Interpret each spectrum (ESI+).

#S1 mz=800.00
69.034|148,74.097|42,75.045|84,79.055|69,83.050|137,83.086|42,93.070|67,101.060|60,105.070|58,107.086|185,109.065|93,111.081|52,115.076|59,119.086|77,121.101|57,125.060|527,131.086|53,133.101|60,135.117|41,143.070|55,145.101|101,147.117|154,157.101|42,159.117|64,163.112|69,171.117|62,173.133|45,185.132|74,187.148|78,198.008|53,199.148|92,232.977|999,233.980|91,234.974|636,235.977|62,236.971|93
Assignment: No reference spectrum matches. No confident formula. Low-mass fragments fit 171.117 C13H15+, 163.112 C11H15O+, 159.117 C12H15+, 147.117 C11H15+, 145.101 C11H13+, 143.070 C7H11O3+, 133.101 C10H13+, 131.086 C10H11+, 125.060 C7H9O2+, 121.101 C9H13+, 119.086 C9H11+, 115.076 C6H11O2+, 111.081 C7H11O+, 109.065 C7H9O+, 107.086 C8H11+, 105.070 C8H9+, 101.060 C5H9O2+, 93.070 C7H9+, 83.050 C5H7O+, 79.055 C6H7+, 75.045 C3H7O2+, 69.034 C4H5O+. Observed at 588 s.

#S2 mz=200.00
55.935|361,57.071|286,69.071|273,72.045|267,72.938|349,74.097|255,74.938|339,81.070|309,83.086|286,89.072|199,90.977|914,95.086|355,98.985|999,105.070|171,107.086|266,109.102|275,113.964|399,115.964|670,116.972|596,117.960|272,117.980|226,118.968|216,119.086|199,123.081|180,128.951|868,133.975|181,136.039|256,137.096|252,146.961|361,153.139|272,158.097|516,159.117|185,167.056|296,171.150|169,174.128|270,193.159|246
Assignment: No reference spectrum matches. No confident formula. Observed at 589 s.

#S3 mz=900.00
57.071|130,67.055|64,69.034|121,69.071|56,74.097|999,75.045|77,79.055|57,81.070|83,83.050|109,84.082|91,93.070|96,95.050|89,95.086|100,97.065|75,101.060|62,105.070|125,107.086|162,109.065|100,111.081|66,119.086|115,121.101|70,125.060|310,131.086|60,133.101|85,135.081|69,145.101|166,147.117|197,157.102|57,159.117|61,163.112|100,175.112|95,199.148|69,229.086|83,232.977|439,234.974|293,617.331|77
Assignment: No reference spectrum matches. No confident formula. Low-mass fragments fit 163.112 C11H15O+, 159.117 C12H15+, 157.102 C12H13+, 147.117 C11H15+, 145.101 C11H13+, 135.081 C9H11O+, 133.101 C10H13+, 131.086 C10H11+, 125.060 C7H9O2+, 121.101 C9H13+, 119.086 C9H11+, 111.081 C7H11O+, 109.065 C7H9O+, 107.086 C8H11+, 105.070 C8H9+, 101.060 C5H9O2+, 97.065 C6H9O+, 95.086 C7H11+, 95.050 C6H7O+, 93.070 C7H9+, 81.070 C6H9+, 79.055 C6H7+, 75.045 C3H7O2+, 74.097 C4H12N+. Observed at 588 s.

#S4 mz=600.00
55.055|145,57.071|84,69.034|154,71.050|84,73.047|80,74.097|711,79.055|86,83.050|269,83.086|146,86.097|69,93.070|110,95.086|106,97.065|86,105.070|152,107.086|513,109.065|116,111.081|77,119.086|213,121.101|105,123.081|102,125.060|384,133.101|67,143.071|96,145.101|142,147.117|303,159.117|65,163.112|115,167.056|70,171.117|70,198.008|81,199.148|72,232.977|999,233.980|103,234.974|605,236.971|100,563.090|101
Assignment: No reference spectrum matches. No confident formula. Low-mass fragments fit 171.117 C13H15+, 163.112 C11H15O+, 159.117 C12H15+, 147.117 C11H15+, 145.101 C11H13+, 143.071 C7H11O3+, 133.101 C10H13+, 125.060 C7H9O2+, 123.081 C8H11O+, 121.101 C9H13+, 119.086 C9H11+, 111.081 C7H11O+, 109.065 C7H9O+, 107.086 C8H11+, 105.070 C8H9+, 97.065 C6H9O+, 95.086 C7H11+, 93.070 C7H9+, 86.097 C5H12N+, 83.086 C6H11+, 83.050 C5H7O+, 74.097 C4H12N+. Observed at 588 s.

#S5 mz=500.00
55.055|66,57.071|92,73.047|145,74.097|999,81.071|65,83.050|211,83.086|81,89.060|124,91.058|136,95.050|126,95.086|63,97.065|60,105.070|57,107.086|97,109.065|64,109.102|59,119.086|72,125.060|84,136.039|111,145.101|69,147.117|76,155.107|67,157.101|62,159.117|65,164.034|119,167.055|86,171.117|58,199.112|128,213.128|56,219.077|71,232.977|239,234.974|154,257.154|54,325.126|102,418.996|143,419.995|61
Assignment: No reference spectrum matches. No confident formula. Low-mass fragments fit 171.117 C13H15+, 159.117 C12H15+, 157.101 C12H13+, 155.107 C9H15O2+, 147.117 C11H15+, 145.101 C11H13+, 125.060 C7H9O2+, 119.086 C9H11+, 109.102 C8H13+, 109.065 C7H9O+, 107.086 C8H11+, 105.070 C8H9+, 97.065 C6H9O+, 95.086 C7H11+, 95.050 C6H7O+, 89.060 C4H9O2+, 83.086 C6H11+, 83.050 C5H7O+, 81.071 C6H9+, 74.097 C4H12N+. Observed at 588 s.

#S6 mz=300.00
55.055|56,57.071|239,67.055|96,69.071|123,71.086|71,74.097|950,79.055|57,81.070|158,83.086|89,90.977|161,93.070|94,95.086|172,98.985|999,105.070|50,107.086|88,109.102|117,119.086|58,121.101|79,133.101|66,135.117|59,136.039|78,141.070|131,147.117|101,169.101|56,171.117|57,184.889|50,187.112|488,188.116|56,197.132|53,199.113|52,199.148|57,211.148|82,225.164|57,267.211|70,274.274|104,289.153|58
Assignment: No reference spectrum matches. No confident formula. Low-mass fragments fit 95.086 C7H11+, 93.070 C7H9+, 83.086 C6H11+, 81.070 C6H9+, 79.055 C6H7+, 74.097 C4H12N+, 71.086 C5H11+, 69.071 C5H9+, 67.055 C5H7+. Observed at 589 s.

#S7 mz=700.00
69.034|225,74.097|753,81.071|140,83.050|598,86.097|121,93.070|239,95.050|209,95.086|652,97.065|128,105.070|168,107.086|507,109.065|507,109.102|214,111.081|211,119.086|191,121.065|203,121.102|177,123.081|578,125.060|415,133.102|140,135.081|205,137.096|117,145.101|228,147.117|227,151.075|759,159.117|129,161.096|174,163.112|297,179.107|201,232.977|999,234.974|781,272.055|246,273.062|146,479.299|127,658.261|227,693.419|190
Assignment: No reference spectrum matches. No confident formula. Low-mass fragments fit 163.112 C11H15O+, 159.117 C12H15+, 147.117 C11H15+, 145.101 C11H13+, 137.096 C9H13O+, 135.081 C9H11O+, 133.102 C10H13+, 125.060 C7H9O2+, 123.081 C8H11O+, 121.102 C9H13+, 121.065 C8H9O+, 119.086 C9H11+, 111.081 C7H11O+, 109.102 C8H13+, 109.065 C7H9O+, 107.086 C8H11+, 105.070 C8H9+, 97.065 C6H9O+, 95.086 C7H11+, 95.050 C6H7O+, 93.070 C7H9+, 86.097 C5H12N+, 83.050 C5H7O+, 81.071 C6H9+, 74.097 C4H12N+. Observed at 588 s.

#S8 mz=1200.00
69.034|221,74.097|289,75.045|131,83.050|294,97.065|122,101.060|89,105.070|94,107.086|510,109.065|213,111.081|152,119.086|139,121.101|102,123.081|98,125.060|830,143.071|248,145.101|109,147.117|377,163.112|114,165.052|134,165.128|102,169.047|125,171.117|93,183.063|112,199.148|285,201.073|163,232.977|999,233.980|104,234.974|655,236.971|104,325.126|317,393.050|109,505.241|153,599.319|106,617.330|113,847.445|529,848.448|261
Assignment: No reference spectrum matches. No confident formula. Low-mass fragments fit 171.117 C13H15+, 165.128 C11H17O+, 163.112 C11H15O+, 147.117 C11H15+, 145.101 C11H13+, 143.071 C7H11O3+, 125.060 C7H9O2+, 123.081 C8H11O+, 121.101 C9H13+, 119.086 C9H11+, 111.081 C7H11O+, 109.065 C7H9O+, 107.086 C8H11+, 105.070 C8H9+, 101.060 C5H9O2+, 97.065 C6H9O+, 83.050 C5H7O+, 75.045 C3H7O2+, 74.097 C4H12N+, 69.034 C4H5O+. Observed at 589 s.

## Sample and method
Mass spectrometer: Q Exactive HF
Study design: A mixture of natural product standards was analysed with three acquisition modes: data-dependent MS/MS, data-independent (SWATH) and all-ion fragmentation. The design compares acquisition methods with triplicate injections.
Preparation in this study: Natural product mixture at 5 ug/mL; Q Exactive HF; acquisition modes DDA, DIA (SWATH-like) and AIF.
Material: mixture of natural product standards
Dose: 5 ug/mL
Method: data-independent acquisition (DIA/SWATH), Q Exactive HF
Run type: standard
Project: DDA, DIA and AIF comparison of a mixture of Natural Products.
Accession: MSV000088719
